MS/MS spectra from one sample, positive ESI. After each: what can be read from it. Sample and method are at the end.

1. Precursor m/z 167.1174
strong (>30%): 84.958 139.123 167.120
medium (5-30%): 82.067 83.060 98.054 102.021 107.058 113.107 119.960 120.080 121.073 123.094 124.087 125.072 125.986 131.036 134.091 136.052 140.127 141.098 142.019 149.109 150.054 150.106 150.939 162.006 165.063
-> Losses from the precursor: CO to 139.123. By mass alone: 125.072 C6H9N2O+, 113.107 C6H13N2+, 83.060 C4H7N2+. tR 12.7 min.

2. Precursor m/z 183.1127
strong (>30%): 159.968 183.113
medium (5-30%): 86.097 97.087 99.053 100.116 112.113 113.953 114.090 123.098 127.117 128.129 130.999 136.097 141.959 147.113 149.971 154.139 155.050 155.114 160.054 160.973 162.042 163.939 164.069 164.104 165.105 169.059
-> Best ion formula, uncertain: C9H15N2O2+. This scan alone may not settle the call. tR 12.9 min.

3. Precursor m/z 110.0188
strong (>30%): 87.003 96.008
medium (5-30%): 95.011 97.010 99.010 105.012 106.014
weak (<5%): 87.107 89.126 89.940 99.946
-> Likely magnesium adduct ion: MgC2H7O2Na+. This scan alone may not settle the call. tR 12.5 min.

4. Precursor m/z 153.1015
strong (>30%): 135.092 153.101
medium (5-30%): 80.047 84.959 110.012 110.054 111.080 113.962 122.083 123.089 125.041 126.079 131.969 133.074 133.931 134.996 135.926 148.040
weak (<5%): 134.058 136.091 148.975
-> The ion is C8H13N2O+. This scan alone may not settle the call. tR 12.5 min.

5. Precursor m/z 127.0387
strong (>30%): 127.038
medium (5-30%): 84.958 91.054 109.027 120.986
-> Best ion formula, uncertain: C6H7O3+. This scan alone may not settle the call. tR 13.0 min.

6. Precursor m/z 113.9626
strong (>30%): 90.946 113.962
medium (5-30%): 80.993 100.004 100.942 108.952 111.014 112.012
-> Likely iron adduct ion: FeC2H4NO+. This scan alone may not settle the call. tR 12.3 min.

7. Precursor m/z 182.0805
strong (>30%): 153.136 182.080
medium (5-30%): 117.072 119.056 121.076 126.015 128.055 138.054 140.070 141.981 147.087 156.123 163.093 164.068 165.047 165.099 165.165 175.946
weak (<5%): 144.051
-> Best ion formula, uncertain: C9H12NO3+. This scan alone may not settle the call. tR 11.8 min.

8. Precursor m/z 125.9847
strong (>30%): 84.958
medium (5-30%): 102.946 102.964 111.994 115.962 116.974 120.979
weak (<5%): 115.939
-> Likely calcium adduct ion: CaC3H4NO2+. tR 12.3 min.

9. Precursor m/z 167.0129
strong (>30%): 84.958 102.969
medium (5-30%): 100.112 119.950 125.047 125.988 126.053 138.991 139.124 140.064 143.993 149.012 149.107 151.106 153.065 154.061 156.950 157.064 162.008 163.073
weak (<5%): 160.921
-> Likely manganese adduct ion: MnC6H10NO+. tR 12.4 min.

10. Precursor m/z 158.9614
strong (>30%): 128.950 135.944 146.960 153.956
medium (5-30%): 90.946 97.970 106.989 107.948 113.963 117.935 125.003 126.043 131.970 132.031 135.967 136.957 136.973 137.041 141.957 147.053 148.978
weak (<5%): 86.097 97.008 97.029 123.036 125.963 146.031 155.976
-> Likely inorganic or metal-containing ion. tR 12.6 min.

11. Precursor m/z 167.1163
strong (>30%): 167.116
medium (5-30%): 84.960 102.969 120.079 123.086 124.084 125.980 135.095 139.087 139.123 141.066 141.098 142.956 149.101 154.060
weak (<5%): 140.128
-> Best ion formula, uncertain: C9H15N2O+. This scan alone may not settle the call. tR 11.6 min.

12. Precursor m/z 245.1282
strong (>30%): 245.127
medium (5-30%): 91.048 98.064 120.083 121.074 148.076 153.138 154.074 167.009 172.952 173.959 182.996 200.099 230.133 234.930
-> The ion is C14H17N2O2+. This scan alone may not settle the call. tR 13.0 min.

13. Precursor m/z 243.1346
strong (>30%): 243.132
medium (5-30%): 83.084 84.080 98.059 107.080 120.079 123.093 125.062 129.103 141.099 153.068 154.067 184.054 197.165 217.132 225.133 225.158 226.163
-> By mass alone: 107.080 C3H11N2O2+, 84.080 C5H10N+, 83.084 C6H11+. Often a marker: 84.080 (lysine or pipecolate immonium); isomers are possible. tR 11.7 min.

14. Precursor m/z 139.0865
strong (>30%): 139.086 [precursor]
medium (5-30%): 108.067 109.077 [C6H9N2+ (loss of CH2O)] 121.073
weak (<5%): 76.926 84.044 [C4H6NO+ (loss of C3H5N)] 84.962 93.044 [C5H5N2+ (loss of C2H6O)] 94.064 [C6H8N+ (loss of CH3NO)] 95.058 96.068 99.017 107.069 117.957 122.073 127.011
-> C7H11N2O+; most likely C7H10N2O as [M+H]+. No structure assigned. This scan alone may not settle the call. tR 12.6 min.

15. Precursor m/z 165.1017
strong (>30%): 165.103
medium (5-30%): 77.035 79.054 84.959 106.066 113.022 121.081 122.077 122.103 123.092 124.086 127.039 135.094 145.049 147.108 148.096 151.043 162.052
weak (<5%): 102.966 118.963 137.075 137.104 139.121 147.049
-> Best ion formula, uncertain: C9H13N2O+. This scan alone may not settle the call. tR 13.0 min.

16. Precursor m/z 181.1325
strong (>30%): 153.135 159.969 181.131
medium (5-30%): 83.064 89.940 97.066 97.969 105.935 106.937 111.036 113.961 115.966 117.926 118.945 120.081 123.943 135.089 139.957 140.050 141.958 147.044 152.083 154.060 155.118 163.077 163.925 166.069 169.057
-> Losses from the precursor: C2H6O to 135.089. tR 12.9 min.

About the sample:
Source: Escherichia coli
MS platform: maXis 4G
Preparation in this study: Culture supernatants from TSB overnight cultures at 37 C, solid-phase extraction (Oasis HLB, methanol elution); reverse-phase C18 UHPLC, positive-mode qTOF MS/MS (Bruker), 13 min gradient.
Extract: solid-phase extraction, methanol eluate
Material: culture supernatant
Medium: tryptic soy broth
Study: AMG Bloom Attack
